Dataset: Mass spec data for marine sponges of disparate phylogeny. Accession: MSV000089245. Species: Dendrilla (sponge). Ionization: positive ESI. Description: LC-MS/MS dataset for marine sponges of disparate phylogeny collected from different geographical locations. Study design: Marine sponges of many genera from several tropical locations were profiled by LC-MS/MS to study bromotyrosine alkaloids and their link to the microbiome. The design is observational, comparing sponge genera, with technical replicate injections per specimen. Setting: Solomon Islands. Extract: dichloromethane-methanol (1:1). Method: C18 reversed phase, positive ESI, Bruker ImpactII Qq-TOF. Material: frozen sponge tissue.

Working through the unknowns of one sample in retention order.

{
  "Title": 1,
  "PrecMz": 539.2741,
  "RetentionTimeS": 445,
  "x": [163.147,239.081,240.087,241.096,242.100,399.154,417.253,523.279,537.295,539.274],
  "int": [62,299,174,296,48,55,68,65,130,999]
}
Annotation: Formula candidates: C30H39N2O7+ (score 0.14, explains 74%). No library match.

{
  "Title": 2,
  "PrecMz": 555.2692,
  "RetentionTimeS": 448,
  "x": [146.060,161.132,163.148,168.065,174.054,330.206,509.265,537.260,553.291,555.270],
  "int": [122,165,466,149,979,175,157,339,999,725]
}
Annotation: Neutral losses: H2O to 537.260, CH2O2 to 509.265. Small ions: 163.148 C12H19+, 161.132 C12H17+. Formula: undetermined. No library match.

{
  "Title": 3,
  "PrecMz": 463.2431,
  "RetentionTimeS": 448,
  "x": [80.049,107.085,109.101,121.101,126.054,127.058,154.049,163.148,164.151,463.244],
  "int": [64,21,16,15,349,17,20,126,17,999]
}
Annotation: Formula candidates: C24H35N2O7+ (score 0.78, explains 88%). The first would be C24H34N2O7 as [M+H]+. Assuming C24H35N2O7+: main product ions: 163.148 C12H19+, 154.049 C7H8NO3+, 126.054 C6H8NO2+, 121.101 C9H13+, 109.101 C8H13+, 107.085 C8H11+, 80.049 C5H6N+. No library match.

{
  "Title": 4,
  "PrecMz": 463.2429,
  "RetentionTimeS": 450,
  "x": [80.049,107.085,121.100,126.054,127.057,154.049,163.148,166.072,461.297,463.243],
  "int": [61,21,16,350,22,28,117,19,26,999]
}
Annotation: Small ions: 163.148 C12H19+, 107.085 C8H11+, 80.049 C5H6N+. Formula candidates: C24H35N2O7+ (score 0.41, explains 82%). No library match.

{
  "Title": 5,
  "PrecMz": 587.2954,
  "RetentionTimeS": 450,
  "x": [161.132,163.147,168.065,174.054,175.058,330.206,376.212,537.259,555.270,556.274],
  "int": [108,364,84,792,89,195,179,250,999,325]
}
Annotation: Neutral losses: CH4O to 555.270. Small ions: 161.132 C12H17+. Formula: undetermined. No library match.

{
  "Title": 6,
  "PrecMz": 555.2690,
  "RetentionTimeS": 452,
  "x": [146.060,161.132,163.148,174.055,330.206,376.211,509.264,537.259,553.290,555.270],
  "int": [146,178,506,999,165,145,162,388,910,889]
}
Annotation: Neutral losses: H2O to 537.259, CH2O2 to 509.264. Small ions: 163.148 C12H19+, 161.132 C12H17+. Formula: undetermined. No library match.

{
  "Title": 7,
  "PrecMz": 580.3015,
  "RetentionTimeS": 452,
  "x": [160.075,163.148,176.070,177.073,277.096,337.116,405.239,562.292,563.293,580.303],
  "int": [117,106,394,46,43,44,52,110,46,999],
  "ion": ["C10H10NO+","C12H19+","C10H10NO2+","","C17H13N2O2+","","","C33H36N7O2+ (H2O lost)","","precursor"]
}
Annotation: Tentative composition C33H38N7O3+.

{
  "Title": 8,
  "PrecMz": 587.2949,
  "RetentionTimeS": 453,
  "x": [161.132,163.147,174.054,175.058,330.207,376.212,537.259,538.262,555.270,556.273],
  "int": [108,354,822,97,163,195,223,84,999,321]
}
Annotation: Neutral losses: CH4O to 555.270. Small ions: 161.132 C12H17+. Formula: undetermined. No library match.
